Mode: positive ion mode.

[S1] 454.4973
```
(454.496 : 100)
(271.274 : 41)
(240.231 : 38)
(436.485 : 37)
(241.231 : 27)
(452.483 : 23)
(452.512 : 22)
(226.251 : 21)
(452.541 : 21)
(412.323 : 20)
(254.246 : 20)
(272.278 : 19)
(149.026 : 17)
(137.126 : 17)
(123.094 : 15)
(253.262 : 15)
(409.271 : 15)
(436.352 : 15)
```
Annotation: Ion formula probably C30H64NO+. A better scan would help confirm this. Much of the strong signal is not assigned to this ion. It comes off at 10.1 min.

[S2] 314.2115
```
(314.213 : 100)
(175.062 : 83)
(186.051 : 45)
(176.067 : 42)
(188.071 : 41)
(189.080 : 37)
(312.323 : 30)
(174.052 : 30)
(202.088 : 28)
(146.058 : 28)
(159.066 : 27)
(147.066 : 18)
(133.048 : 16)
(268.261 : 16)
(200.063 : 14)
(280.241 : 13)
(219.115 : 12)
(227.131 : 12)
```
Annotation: C20H28NO2+; most likely C20H27NO2 as [M+H]+. No structure assigned. Much of the strong signal is not assigned to this ion. It comes off at 9.8 min.

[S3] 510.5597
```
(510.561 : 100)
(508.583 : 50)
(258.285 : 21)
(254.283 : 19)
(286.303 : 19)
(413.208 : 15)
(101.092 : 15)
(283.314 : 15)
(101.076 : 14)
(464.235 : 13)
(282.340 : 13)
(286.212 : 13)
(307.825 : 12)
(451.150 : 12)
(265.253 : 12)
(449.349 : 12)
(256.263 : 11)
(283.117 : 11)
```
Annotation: Ion formula probably C34H72NO+. A better scan would help confirm this. Much of the strong signal is not assigned to this ion. It comes off at 9.7 min.

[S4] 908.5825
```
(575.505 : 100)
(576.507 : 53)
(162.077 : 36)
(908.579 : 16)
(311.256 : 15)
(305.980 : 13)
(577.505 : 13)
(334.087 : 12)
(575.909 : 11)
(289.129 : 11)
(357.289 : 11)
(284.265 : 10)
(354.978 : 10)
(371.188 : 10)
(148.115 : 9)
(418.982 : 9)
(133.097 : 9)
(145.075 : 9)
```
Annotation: Fragments with one fitting formula: 145.075 C9H9N2+, 133.097 C5H13N2O2+. It comes off at 9.2 min.

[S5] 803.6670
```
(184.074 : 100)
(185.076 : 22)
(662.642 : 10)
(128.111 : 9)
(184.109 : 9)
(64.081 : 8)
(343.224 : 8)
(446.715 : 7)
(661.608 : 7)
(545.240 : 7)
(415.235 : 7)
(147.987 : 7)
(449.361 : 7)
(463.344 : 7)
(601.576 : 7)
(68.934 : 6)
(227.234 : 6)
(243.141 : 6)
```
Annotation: Ion formula probably C45H92N2O7P+. It comes off at 9.1 min.
Fragment ions: 184.074: C5H15NO4P+; 184.109: C6H19NO3P+; 662.642: C43H84NO3+

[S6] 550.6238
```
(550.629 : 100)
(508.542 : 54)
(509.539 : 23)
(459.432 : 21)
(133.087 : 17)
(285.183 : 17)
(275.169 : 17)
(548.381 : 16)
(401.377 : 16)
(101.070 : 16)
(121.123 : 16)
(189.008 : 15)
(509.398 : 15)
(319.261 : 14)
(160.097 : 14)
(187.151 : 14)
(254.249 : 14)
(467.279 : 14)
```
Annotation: Ion formula probably C38H80N+. A better scan would help confirm this. Much of the strong signal is not assigned to this ion. It comes off at 11.1 min.

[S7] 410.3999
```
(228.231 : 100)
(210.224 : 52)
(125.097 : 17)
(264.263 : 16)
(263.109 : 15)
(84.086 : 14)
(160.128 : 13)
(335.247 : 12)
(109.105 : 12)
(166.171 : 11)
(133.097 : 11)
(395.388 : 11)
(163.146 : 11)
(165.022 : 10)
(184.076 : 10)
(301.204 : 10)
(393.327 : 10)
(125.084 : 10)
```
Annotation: Ion formula probably C26H52NO2+. It comes off at 10.6 min.

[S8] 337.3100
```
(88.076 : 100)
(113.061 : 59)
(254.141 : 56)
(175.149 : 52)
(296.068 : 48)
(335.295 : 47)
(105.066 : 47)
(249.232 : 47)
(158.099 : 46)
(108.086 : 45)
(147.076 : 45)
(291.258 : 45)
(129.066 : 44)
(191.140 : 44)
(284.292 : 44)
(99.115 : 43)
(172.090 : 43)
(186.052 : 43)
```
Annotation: Ion formula probably C22H41O2+. A better scan would help confirm this. Much of the strong signal is not assigned to this ion. It comes off at 10.3 min.

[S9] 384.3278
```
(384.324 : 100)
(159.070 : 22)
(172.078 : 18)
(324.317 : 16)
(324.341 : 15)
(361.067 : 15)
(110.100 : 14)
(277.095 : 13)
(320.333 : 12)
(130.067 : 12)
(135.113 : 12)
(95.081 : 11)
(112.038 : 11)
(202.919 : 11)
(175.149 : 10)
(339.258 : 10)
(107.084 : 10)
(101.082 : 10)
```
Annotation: Ion formula probably C26H42NO+. A better scan would help confirm this. Much of the strong signal is not assigned to this ion. It comes off at 9.5 min.

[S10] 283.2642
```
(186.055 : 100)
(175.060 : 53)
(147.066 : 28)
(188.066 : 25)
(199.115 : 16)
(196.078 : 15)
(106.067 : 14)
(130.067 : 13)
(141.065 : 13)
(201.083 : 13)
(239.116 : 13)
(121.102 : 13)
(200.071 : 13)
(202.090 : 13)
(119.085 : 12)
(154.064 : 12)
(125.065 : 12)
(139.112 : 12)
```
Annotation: Ion formula probably C18H35O2+. A better scan would help confirm this. Much of the strong signal is not assigned to this ion. It comes off at 8.8 min.

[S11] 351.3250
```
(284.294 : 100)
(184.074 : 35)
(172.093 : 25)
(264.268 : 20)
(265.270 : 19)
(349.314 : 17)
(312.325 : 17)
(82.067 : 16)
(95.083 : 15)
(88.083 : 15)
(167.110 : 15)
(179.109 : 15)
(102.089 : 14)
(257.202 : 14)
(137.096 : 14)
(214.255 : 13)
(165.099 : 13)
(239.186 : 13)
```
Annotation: Not annotated. It comes off at 10.4 min.

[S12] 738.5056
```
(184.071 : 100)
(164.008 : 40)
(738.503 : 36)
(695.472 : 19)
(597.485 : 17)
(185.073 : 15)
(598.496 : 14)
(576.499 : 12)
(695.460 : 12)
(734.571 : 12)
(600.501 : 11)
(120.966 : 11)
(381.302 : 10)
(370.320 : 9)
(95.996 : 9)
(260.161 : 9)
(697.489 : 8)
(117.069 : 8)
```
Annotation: Ion formula probably C41H73NO8P+. Likely class: Glycerophospholipids. It comes off at 9.4 min.
Fragment ions: 117.069: C9H9+; 184.071: C9H12O4+•; 576.499: C36H66NO4+; 598.496: C35H69NO4P+; 695.460: C39H68O8P+; 738.503: C41H73NO8P+ (precursor)

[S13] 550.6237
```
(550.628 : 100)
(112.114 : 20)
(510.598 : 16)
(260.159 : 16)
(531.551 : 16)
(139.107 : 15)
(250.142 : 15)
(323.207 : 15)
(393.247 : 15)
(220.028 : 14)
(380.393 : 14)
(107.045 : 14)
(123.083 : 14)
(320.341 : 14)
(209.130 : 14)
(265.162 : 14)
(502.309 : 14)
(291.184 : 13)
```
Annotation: Ion formula probably C38H80N+. A better scan would help confirm this. Much of the strong signal is not assigned to this ion. It comes off at 9.5 min.

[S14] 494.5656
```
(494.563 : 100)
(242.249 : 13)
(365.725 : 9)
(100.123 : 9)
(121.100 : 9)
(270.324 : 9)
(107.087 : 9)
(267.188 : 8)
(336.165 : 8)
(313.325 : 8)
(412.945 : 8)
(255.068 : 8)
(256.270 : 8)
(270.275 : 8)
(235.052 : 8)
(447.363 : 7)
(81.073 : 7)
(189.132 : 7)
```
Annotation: Ion formula probably C34H72N+. It comes off at 9.4 min.

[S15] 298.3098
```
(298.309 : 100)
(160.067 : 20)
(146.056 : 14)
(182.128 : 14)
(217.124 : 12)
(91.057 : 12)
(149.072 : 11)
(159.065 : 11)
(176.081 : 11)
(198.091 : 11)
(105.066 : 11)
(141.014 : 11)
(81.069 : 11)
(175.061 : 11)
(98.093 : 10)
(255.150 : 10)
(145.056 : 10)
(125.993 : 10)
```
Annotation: Ion formula probably C19H40NO+. Much of the strong signal is not assigned to this ion. It comes off at 10.3 min.

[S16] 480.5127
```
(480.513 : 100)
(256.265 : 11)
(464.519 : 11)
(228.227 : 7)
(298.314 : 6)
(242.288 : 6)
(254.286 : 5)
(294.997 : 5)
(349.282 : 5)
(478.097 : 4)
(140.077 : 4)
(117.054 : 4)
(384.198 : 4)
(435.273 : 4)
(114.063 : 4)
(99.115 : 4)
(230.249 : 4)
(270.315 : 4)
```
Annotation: Ion formula probably C32H66NO+. It comes off at 9.2 min.

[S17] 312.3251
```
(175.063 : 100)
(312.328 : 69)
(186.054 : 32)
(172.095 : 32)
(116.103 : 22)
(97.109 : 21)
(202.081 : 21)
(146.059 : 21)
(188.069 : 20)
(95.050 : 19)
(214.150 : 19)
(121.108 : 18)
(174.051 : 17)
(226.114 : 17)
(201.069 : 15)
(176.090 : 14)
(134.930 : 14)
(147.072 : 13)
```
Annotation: Ion formula probably C20H42NO+. A better scan would help confirm this. Much of the strong signal is not assigned to this ion. It comes off at 10.2 min.

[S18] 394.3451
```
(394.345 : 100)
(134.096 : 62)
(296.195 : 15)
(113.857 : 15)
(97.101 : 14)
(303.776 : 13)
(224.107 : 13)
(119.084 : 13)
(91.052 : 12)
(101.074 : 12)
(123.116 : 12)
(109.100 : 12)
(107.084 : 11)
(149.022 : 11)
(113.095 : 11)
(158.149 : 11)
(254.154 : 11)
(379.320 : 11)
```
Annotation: Ion formula probably C28H44N+. A better scan would help confirm this. It comes off at 10.8 min.

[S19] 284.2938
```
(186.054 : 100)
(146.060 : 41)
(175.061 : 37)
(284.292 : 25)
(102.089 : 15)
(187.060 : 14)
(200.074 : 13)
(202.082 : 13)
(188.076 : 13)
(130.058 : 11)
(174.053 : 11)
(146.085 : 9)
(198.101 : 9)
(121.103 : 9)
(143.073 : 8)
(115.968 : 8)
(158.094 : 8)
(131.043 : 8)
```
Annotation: The ion is C18H38NO+. A better scan would help confirm this. Much of the strong signal is not assigned to this ion. It comes off at 9.2 min.

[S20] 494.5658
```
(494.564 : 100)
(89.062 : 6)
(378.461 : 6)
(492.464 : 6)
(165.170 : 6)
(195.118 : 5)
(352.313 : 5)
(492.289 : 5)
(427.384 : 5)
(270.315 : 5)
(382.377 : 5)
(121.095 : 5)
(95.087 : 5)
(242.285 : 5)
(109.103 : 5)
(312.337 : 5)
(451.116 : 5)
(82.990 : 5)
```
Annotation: Ion formula probably C34H72N+. It comes off at 10.5 min.

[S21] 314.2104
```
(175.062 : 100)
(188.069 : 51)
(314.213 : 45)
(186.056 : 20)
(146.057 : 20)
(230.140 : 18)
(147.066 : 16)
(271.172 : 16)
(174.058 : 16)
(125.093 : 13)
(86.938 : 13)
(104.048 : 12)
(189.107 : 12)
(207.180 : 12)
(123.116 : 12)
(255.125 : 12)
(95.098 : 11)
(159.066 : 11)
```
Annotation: Ion formula probably C20H28NO2+. It comes off at 10.9 min.

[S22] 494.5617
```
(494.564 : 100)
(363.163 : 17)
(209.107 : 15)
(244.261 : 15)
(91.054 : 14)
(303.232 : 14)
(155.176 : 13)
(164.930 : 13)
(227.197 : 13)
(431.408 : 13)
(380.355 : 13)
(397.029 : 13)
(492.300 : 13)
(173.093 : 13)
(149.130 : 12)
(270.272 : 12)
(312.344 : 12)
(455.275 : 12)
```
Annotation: Ion formula probably C34H72N+. A better scan would help confirm this. Much of the strong signal is not assigned to this ion. It comes off at 8.9 min.

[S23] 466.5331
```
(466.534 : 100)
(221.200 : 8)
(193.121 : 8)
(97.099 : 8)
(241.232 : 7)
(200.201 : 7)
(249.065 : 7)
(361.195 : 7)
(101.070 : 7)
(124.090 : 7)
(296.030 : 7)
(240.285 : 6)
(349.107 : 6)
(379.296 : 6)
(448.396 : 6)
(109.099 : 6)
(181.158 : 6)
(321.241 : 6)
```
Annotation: Ion formula probably C32H68N+. A better scan would help confirm this. It comes off at 11.1 min.

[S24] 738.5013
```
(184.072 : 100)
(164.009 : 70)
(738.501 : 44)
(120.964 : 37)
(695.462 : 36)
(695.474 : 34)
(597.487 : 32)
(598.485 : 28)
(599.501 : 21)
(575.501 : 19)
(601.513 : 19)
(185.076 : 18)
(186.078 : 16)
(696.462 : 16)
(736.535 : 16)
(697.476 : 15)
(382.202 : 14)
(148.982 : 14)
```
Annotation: Ion formula probably C41H73NO8P+. A better scan would help confirm this. It comes off at 9.9 min.
Fragment ions: 184.072: C5H15NO4P+; 382.202: C23H28NO4+; 575.501: C37H67O4+; 597.487: C39H65O4+; 598.485: C38H64NO4+; 599.501: C39H67O4+; 695.462: C39H68O8P+; 697.476: C39H70O8P+; 738.501: C41H73NO8P+ (precursor)

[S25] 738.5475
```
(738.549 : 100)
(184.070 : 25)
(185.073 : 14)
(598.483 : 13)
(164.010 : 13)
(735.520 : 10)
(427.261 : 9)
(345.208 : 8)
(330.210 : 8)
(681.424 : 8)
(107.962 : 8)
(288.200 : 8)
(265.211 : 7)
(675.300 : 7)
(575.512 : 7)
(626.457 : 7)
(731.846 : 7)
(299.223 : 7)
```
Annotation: Unassigned. It comes off at 10.9 min.

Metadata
Sample origin: Pseudomonas aeruginosa
Mass spectrometer: maXis
This injection: treatment: bicarbonate; strain: PACF09
Title: Bicarbonate and Pseudomonas 3D
Repository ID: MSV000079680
